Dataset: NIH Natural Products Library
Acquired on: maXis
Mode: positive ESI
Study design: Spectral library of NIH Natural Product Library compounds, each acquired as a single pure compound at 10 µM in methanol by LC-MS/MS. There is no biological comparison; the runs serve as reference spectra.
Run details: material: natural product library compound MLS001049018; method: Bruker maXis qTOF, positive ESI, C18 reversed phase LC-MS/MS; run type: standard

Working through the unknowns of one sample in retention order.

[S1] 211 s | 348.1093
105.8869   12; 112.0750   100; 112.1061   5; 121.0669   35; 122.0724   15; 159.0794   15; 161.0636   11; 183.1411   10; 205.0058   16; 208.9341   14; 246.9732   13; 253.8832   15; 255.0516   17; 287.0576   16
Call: Ranked ion formulas (unconfirmed): C14H22NO7S+, score 0.08.

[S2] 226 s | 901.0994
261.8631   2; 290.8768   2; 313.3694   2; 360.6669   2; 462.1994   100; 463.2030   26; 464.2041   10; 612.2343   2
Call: Tentatively CCC(=O)NC(NC(=S)N1CC2CC(C1)c1cccc(=O)n1C2)C(Cl)(Cl)Cl (C17H21Cl3N4O2S, [2M+H]+). Another ion of the same compound would help confirm this. Confidence 0.58.

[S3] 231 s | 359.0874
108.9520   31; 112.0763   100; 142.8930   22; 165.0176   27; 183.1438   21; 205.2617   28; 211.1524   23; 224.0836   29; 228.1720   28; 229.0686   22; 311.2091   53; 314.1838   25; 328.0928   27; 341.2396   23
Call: Ion formula probably C20H16NaO5+. Another ion of the same compound would help confirm this. Much of the strong signal is not assigned to this ion.

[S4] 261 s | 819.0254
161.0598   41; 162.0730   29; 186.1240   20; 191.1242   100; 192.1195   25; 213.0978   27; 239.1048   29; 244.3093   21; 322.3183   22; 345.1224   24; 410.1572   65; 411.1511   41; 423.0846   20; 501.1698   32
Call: No confident match or formula.

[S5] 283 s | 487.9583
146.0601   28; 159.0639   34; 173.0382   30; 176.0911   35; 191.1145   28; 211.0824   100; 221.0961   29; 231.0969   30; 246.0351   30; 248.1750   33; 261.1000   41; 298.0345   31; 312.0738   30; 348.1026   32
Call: Unknown.

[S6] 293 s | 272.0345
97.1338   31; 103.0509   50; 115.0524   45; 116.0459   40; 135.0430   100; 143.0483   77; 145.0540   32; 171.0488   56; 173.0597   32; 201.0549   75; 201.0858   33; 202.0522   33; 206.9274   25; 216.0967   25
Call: Ranked ion formulas (unconfirmed): C12H11NNaO3S+, score 0.13.

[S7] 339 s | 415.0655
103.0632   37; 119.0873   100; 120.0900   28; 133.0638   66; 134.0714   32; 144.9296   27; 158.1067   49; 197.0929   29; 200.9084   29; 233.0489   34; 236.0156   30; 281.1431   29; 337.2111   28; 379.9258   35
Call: Ion formula probably C23H21Cl2OS+. This scan alone may not settle the call. Much of the strong signal is not assigned to this ion.

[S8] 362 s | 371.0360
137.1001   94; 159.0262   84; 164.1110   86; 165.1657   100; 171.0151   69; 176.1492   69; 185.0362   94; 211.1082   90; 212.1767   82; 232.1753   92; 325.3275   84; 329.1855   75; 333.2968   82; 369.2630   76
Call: Low-mass fragments fit 165.1657 C12H21+.
